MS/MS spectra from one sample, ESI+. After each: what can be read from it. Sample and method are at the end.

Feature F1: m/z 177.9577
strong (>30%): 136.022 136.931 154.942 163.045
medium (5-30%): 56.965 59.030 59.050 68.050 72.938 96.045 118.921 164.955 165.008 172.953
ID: Not annotated. The spectrum may be mixed. RT 61 s. Collision energy 30.

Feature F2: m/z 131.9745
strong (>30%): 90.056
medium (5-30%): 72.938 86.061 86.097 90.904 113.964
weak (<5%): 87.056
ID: Likely iron adduct ion: FeC2H6NO2+. The spectrum may be mixed. RT 61 s. Collision energy 30.

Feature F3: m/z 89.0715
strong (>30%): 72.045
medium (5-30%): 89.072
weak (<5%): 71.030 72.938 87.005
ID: C3H9N2O+; most likely C3H8N2O as [M+H]+. No structure assigned. The spectrum may be mixed. RT 61 s. Collision energy 30.
Chance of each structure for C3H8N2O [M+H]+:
1,1-Dimethylurea, CN(C)C(N)=O: 0.07
beta-alaninamide, NCCC(N)=O: 0.07
none of these: 0.86
Peak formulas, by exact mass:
m/z 89.072 precursor
m/z 72.045 C3H6NO+ (loss of NH3)

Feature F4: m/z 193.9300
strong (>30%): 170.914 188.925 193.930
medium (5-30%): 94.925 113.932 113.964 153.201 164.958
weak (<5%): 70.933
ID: Likely inorganic or metal-containing ion. RT 59 s. Collision energy 30.

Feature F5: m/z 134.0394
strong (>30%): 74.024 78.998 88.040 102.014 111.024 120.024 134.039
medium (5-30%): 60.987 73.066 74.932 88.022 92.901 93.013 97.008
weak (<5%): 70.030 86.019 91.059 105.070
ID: Losses from the precursor: CH4O to 102.014. Small ions: 73.066 C4H9O+. RT 63 s. Collision energy 30.

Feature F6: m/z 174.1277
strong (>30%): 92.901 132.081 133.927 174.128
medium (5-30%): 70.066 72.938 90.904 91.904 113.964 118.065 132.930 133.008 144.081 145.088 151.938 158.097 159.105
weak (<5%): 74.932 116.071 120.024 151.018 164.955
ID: [M+H]+ of C12H15N, probably 2,2,4-Trimethyl-1,2-dihydroquinoline, CC1=CC(C)(C)Nc2ccccc21. RT 59 s. Collision energy 30.

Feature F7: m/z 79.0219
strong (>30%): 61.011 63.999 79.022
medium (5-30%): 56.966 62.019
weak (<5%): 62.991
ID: Tentative composition C2H7OS+. RT 59 s. Collision energy 30.
Chance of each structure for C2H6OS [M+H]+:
Dimethyl sulfoxide, C[S+](C)[O-]: 0.41
2-Mercaptoethanol, OCCS: 0.04
none of these: 0.55
Peak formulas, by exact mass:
m/z 79.022 precursor
m/z 61.011 C2H5S+ (loss of H2O)

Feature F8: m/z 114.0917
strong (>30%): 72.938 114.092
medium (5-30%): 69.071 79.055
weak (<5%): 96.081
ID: Tentative composition C6H12NO+. Much of the strong signal is not assigned to this ion. The spectrum may be mixed. RT 63 s. Collision energy 30.

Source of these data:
Mass spectrometer: Thermo Q Exactive Orbitrap
Run type: pooled QC
Method: positive mode, reversed phase
Run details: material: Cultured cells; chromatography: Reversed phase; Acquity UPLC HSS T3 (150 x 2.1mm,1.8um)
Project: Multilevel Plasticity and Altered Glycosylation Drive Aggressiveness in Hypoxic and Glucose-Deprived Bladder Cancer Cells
